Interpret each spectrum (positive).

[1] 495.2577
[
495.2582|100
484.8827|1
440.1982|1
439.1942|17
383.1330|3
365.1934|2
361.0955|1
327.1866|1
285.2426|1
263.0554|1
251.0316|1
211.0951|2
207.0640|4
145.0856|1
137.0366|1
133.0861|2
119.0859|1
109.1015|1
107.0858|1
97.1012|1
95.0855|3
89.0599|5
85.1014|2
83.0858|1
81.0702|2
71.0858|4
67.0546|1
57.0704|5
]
Tentative composition C24H40NaO9+. Another ion of the same compound would help confirm this. tR 7.9 min.
Peak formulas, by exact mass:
  495.2582 C24H40NaO9+ (precursor)
  439.1942 C20H32NaO9+ (C4H8 lost)
  383.1330 C16H24NaO9+ (C8H16 lost)
  365.1934 C18H30NaO6+ (C6H10O3 lost)
  285.2426 C17H33O3+
  263.0554 C13H11O6+
  211.0951 C9H16NaO4+
  207.0640 C9H12NaO4+
  145.0856 C7H13O3+
  133.0861 C6H13O3+
  119.0859 C9H11+
  109.1015 C8H13+
  107.0858 C8H11+
  97.1012 C7H13+
  95.0855 C7H11+
  89.0599 C4H9O2+
  85.1014 C6H13+
  83.0858 C6H11+
  81.0702 C6H9+
  71.0858 C5H11+
  67.0546 C5H7+
  57.0704 C4H9+

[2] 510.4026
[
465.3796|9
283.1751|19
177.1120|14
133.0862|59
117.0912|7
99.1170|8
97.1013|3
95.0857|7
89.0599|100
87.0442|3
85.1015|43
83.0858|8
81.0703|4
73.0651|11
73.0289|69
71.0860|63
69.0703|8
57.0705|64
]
Likely formula C26H52O8 ([M+NH4]+, ion C26H56NO8+). tR 7.8 min.
Peak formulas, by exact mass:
  465.3796 C25H53O7+ (CH3NO lost)
  283.1751 C12H27O7+
  177.1120 C8H17O4+
  133.0862 C6H13O3+
  117.0912 C6H13O2+
  99.1170 C7H15+
  95.0857 C7H11+
  89.0599 C4H9O2+
  85.1015 C6H13+
  83.0858 C6H11+
  73.0651 C4H9O+
  73.0289 C3H5O2+
  71.0860 C5H11+
  69.0703 C5H9+
  57.0705 C4H9+
Ranked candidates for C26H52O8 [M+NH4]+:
  CCCCCCCCCCCCCC(=O)OCCOCCOCCOCCOCCOCCO, p=30%
  none of these, p=70%

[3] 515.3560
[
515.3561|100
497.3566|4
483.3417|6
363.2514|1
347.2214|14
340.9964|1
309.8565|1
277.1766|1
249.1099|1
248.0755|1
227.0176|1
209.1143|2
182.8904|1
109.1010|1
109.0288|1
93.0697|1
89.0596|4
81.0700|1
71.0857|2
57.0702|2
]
Tentative composition C26H52NaO8+. A better scan would help confirm this. tR 7.8 min.

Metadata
Sample origin: Homo sapiens
Instrument: Q Exactive
Preparation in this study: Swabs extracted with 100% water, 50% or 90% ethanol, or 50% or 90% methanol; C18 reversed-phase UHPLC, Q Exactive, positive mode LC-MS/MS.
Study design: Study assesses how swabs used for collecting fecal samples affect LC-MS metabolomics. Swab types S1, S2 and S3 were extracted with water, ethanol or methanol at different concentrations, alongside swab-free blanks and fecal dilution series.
Method: C18 RP-UHPLC Q Exactive positive
Extract: 90% ethanol
Swab type: S2
Material: feces
Data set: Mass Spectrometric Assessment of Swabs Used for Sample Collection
